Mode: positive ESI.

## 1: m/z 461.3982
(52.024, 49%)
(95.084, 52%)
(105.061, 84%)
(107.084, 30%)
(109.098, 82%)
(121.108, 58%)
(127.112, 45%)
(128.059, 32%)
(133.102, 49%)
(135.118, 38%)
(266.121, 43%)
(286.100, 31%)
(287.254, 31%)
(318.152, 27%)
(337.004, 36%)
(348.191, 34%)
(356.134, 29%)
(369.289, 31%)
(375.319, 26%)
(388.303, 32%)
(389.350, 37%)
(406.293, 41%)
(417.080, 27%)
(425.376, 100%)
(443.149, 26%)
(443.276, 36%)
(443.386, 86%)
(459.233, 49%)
Ion formula C30H53O3+; adduct and structure open. Much of the strong signal is not assigned to this ion. tR 20.2 min.

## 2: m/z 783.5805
(95.078, 3%)
(121.108, 2%)
(337.253, 11%)
(338.261, 5%)
(339.265, 11%) = C24H35O+
(355.260, 19%) = C24H35O2+
(356.254, 11%)
(357.277, 100%) = C24H37O2+
(358.278, 33%)
(363.251, 2%)
(373.275, 27%) = C24H37O3+
(374.275, 17%)
(375.284, 17%) = C24H39O3+
(376.284, 7%)
(393.245, 3%)
(415.319, 4%) = C27H43O3+
(537.392, 4%)
(765.551, 5%)
(766.549, 3%)
(783.579, 8%) = precursor
Tentatively CC(CCC(=O)O)C1CCC2C3C(O)CC4CC(OC(=O)CCC(C)C5CCC6C7C(O)CC8CC(O)CCC8(C)C7CC(O)C56C)CCC4(C)C3CCC12C or a related isomer (C48H78O8, [M+H]+). tR 20.6 min.
Chance of each structure for C48H78O8 [M+H]+: CC(CCC(=O)O)C1CCC2C3C(O)CC4CC(OC(=O)CCC(C)C5CCC6C7C(O)CC8CC(O)CCC8(C)C7CC(O)C56C)CCC4(C)C3CCC12C 0.38; CC(CCC(=O)OC1CCC2(C)C(C1)CC(O)C1C2CC(O)C2(C)C(C(C)CCC(=O)O)CCC12)C1CCC2C3CCC4CC(O)CCC4(C)C3CC(O)C12C 0.10; CC(CCC(=O)OC1CCC2(C)C(C1)CC(O)C1C2CC(O)C2(C)C(C(C)CCC(=O)O)CCC12)C1CCC2C3C(O)CC4CC(O)CCC4(C)C3CCC12C 0.07; not listed 0.45

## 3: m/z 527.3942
(105.068, 9%) = C8H9+
(107.086, 7%) = C8H11+
(109.098, 7%)
(121.097, 4%)
(125.092, 4%)
(127.109, 10%)
(133.100, 5%) = C10H13+
(267.207, 4%)
(285.221, 6%) = C20H29O+
(291.230, 5%) = C19H31O2+
(303.232, 11%)
(321.244, 7%) = C20H33O3+
(357.274, 4%)
(369.277, 7%)
(375.287, 4%)
(387.287, 19%)
(388.293, 5%)
(405.299, 16%)
(437.341, 10%)
(455.350, 46%) = C30H47O3+ (loss of H8O4)
(456.352, 14%)
(473.360, 100%) = C30H49O4+ (loss of 3 H2O)
(474.364, 25%)
(475.366, 5%)
(491.372, 61%) = C30H51O5+ (loss of 2 H2O)
(492.373, 20%)
(509.381, 8%) = C30H53O6+ (loss of H2O)
(527.392, 5%) = precursor
Ion formula probably C30H55O7+. tR 20.3 min.

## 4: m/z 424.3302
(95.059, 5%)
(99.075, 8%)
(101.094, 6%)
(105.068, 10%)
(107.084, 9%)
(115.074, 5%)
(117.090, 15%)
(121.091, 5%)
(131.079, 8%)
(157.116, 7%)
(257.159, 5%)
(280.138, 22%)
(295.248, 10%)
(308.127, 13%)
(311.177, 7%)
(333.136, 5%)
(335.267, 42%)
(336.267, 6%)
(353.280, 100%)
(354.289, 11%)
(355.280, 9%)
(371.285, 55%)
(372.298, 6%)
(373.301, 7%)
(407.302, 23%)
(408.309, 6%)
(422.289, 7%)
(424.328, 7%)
Losses from the precursor: NH3 to 407.302. No formula scored well. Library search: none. tR 19.1 min.

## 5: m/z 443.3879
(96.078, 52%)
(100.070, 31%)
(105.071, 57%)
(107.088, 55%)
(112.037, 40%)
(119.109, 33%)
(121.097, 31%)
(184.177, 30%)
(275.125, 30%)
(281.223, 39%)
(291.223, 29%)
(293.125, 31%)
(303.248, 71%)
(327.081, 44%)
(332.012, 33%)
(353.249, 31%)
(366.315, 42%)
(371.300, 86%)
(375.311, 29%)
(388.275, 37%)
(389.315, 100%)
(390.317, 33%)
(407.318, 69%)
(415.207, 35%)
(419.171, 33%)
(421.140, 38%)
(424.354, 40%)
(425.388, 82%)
Ion formula probably C30H51O2+. Another ion of the same compound would help confirm this. Much of the strong signal is not assigned to this ion. tR 20.2 min.

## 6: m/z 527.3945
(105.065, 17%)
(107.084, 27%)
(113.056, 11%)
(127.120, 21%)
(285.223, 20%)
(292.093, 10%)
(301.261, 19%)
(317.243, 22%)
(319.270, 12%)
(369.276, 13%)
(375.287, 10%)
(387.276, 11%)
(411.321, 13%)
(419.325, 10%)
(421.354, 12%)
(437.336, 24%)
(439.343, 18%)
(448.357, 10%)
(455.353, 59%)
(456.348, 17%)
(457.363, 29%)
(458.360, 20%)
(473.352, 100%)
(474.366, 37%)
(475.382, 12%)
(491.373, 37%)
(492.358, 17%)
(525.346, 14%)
Losses from the precursor: H2O + NH3 to 492.358, 2 H2O to 491.373. No formula scored well. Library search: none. tR 18.8 min.

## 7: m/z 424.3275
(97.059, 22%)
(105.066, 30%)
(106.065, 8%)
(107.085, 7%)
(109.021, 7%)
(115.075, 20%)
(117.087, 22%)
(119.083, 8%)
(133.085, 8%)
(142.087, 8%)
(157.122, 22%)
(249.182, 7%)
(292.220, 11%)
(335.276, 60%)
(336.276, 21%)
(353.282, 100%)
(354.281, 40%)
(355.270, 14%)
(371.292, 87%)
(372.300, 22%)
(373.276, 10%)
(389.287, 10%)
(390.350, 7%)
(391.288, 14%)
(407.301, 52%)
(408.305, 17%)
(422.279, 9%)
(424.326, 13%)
Losses from the precursor: NH3 to 407.301, H2O + NH3 to 389.287. No formula scored well. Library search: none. tR 19.2 min.

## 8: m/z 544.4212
(91.051, 4%)
(105.070, 4%)
(107.093, 5%)
(109.098, 4%)
(127.112, 5%) = C8H15O+
(133.098, 5%)
(267.211, 4%) = C20H27+
(285.215, 4%)
(291.236, 4%)
(303.232, 7%)
(321.240, 3%)
(369.274, 3%)
(375.281, 4%)
(387.290, 8%)
(405.298, 15%)
(437.339, 14%)
(455.349, 35%) = C30H47O3+ (loss of H11NO4)
(456.356, 12%)
(457.351, 4%)
(473.361, 100%) = C30H49O4+ (loss of H9NO3)
(474.365, 25%)
(475.366, 5%)
(489.352, 4%)
(491.370, 89%) = C30H51O5+ (loss of 2 H2O + NH3)
(492.375, 27%)
(493.372, 6%)
(509.385, 25%) = C30H53O6+ (loss of H2O + NH3)
(510.382, 6%) = C29H52NO6+ (loss of CH6O)
C30H58NO7+; most likely C30H54O7 as [M+NH4]+. No structure assigned. tR 19.2 min.

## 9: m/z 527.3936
(97.060, 8%)
(105.075, 7%)
(107.083, 12%)
(109.105, 7%)
(119.083, 5%)
(133.099, 8%) = C10H13+
(267.201, 5%)
(285.218, 7%) = C20H29O+
(301.232, 5%)
(303.224, 10%)
(317.244, 6%)
(335.266, 5%)
(337.232, 6%)
(369.261, 6%) = C21H37O5+ (loss of C9H18O2)
(373.273, 6%)
(387.283, 19%)
(388.291, 8%)
(391.276, 5%)
(405.306, 9%)
(437.341, 19%)
(455.350, 56%) = C30H47O3+ (loss of H8O4)
(456.361, 8%)
(473.358, 100%) = C30H49O4+ (loss of 3 H2O)
(474.366, 18%)
(491.365, 27%) = C30H51O5+ (loss of 2 H2O)
(492.377, 14%)
(512.404, 6%)
(525.353, 7%)
Ion formula probably C30H55O7+. tR 19.1 min.

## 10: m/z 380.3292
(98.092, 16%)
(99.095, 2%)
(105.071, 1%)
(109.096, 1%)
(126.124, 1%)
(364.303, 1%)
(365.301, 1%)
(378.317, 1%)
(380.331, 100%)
Ion formula probably C27H42N+. A better scan would help confirm this. tR 18.4 min.

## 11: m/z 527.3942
(93.070, 5%) = C7H9+
(95.085, 4%) = C7H11+
(105.068, 14%) = C8H9+
(107.084, 9%) = C8H11+
(109.086, 6%)
(111.078, 5%)
(127.109, 4%)
(133.098, 6%)
(273.218, 6%) = C19H29O+
(285.218, 11%) = C20H29O+
(291.241, 10%)
(303.230, 15%)
(321.241, 7%) = C20H33O3+
(369.275, 6%)
(375.292, 5%)
(387.291, 20%)
(388.282, 5%)
(405.307, 14%)
(437.334, 17%)
(439.353, 6%)
(455.348, 70%) = C30H47O3+ (loss of H8O4)
(456.346, 12%)
(457.356, 11%)
(473.362, 100%) = C30H49O4+ (loss of 3 H2O)
(474.359, 29%)
(475.373, 6%)
(491.373, 43%) = C30H51O5+ (loss of 2 H2O)
(492.378, 11%)
Ion formula probably C30H55O7+. tR 19.3 min.

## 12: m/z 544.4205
(97.061, 4%)
(105.069, 10%) = C8H9+
(107.084, 8%) = C8H11+
(109.095, 8%)
(119.083, 5%)
(121.101, 6%) = C9H13+
(125.094, 6%) = C8H13O+
(127.109, 16%)
(133.100, 10%) = C10H13+
(285.220, 4%) = C20H29O+
(291.231, 4%) = C19H31O2+
(303.229, 6%)
(321.241, 6%)
(375.288, 4%)
(387.286, 9%)
(405.298, 12%)
(437.340, 11%)
(438.342, 3%)
(455.349, 40%) = C30H47O3+ (loss of H11NO4)
(456.354, 13%)
(473.361, 94%) = C30H49O4+ (loss of H9NO3)
(474.365, 27%)
(475.366, 5%)
(491.372, 100%) = C30H51O5+ (loss of 2 H2O + NH3)
(492.374, 32%)
(493.378, 6%)
(509.382, 41%) = C30H53O6+ (loss of H2O + NH3)
(510.384, 11%)
C30H58NO7+; most likely C30H54O7 as [M+NH4]+. No structure assigned. tR 19.3 min.

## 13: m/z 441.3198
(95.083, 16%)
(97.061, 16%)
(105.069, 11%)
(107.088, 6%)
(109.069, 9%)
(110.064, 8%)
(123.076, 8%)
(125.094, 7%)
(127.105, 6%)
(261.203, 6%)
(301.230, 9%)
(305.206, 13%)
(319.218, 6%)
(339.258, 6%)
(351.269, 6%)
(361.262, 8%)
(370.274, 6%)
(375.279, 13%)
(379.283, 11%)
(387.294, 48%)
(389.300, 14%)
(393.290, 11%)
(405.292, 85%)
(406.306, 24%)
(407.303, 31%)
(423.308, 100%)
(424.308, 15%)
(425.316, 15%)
Losses from the precursor: H2O to 423.308. No formula scored well. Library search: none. tR 18.7 min.

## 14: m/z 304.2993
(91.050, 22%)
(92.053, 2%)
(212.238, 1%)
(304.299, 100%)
Ion formula probably C21H38N+. A better scan would help confirm this. tR 18.6 min.

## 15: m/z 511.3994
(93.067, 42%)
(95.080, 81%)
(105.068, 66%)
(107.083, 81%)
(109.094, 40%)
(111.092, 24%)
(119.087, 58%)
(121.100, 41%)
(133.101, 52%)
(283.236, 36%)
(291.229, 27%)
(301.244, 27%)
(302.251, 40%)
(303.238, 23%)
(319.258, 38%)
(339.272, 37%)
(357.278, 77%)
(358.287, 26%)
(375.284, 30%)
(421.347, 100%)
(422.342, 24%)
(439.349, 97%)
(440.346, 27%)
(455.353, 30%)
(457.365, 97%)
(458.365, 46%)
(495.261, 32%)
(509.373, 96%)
Losses from the precursor: 3 H2O to 457.365. Low-mass fragments fit 111.092 C6H11N2+. No formula scored well. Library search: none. tR 19.6 min.

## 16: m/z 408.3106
(95.079, 6%)
(105.068, 6%) = C8H9+
(107.084, 4%)
(109.100, 2%)
(119.086, 6%) = C9H11+
(121.095, 3%)
(295.218, 2%)
(311.243, 3%)
(319.245, 3%)
(337.250, 27%) = C24H33O+ (loss of H9NO3)
(338.260, 9%)
(339.263, 4%)
(355.261, 100%) = C24H35O2+ (loss of 2 H2O + NH3)
(356.262, 31%)
(357.275, 37%)
(373.273, 42%) = C24H37O3+ (loss of H2O + NH3)
(374.272, 8%)
[M+NH4]+ of C24H38O4; best candidate, uncertain: 3a,7k-chenodeoxy-cholic-acid, CC(CCC(=O)O)C1CCC2C3C(=O)CC4CC(O)CCC4(C)C3CCC12C. Likely class: Steroids and steroid derivatives. tR 20.5 min.
Chance of each structure for C24H38O4 [M+NH4]+: 3a,7k-chenodeoxy-cholic-acid, CC(CCC(=O)O)C1CCC2C3C(=O)CC4CC(O)CCC4(C)C3CCC12C 0.60; 12alpha-hydroxy-3-oxo-5beta-cholan-24-oate, CC(CCC(=O)O)C1CCC2C3CCC4CC(=O)CCC4(C)C3CC(O)C12C 0.17; CC(CCC(=O)O)C1CCC2C3CC(=O)C4CC(O)CCC4(C)C3CCC12C 0.05; not listed 0.18

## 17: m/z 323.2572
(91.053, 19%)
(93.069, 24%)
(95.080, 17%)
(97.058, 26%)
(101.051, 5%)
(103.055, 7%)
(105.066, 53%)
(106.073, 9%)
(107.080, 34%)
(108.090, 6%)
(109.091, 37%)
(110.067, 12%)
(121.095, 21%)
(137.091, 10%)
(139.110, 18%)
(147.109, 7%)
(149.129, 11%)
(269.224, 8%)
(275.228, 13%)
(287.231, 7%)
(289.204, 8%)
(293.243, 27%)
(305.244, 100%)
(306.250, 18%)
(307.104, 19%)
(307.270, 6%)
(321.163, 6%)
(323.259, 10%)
Ion formula probably C20H35O3+. Much of the strong signal is not assigned to this ion. tR 20.5 min.

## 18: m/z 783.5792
(321.252, 3%)
(339.266, 5%) = C24H35O+
(355.261, 5%) = C24H35O2+
(357.277, 100%) = C24H37O2+
(358.280, 22%)
(373.272, 5%) = C24H37O3+
(374.278, 2%)
(375.287, 23%) = C24H39O3+
(376.290, 5%)
(767.573, 3%)
Tentatively CC(CCC(=O)O)C1CCC2C3C(O)CC4CC(OC(=O)CCC(C)C5CCC6C7C(O)CC8CC(O)CCC8(C)C7CC(O)C56C)CCC4(C)C3CCC12C or a related isomer (C48H78O8, [M+H]+). tR 20.5 min.
Chance of each structure for C48H78O8 [M+H]+: CC(CCC(=O)O)C1CCC2C3C(O)CC4CC(OC(=O)CCC(C)C5CCC6C7C(O)CC8CC(O)CCC8(C)C7CC(O)C56C)CCC4(C)C3CCC12C 0.38; CC(CCC(=O)OC1CCC2(C)C(C1)CC(O)C1C2CC(O)C2(C)C(C(C)CCC(=O)O)CCC12)C1CCC2C3CCC4CC(O)CCC4(C)C3CC(O)C12C 0.10; CC(CCC(=O)OC1CCC2(C)C(C1)CC(O)C1C2CC(O)C2(C)C(C(C)CCC(=O)O)CCC12)C1CCC2C3C(O)CC4CC(O)CCC4(C)C3CCC12C 0.07; not listed 0.45

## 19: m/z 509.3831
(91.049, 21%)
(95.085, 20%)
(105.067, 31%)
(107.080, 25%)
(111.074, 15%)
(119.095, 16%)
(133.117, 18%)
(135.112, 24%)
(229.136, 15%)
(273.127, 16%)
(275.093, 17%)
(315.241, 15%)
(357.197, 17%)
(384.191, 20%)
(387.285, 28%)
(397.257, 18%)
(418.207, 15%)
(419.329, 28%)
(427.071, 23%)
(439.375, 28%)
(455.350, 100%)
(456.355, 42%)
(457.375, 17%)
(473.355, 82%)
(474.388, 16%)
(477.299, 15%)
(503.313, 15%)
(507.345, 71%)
Ion formula probably C30H53O6+. tR 19.1 min.

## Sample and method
Species: Bacteria (unidentified marine isolate)
Instrument: micrOTOF-Q II
Extract: ethyl acetate
Material: bacterial culture extract
Insecticidal activity class: C
Method: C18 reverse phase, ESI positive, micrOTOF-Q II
Medium: A1 liquid medium
Data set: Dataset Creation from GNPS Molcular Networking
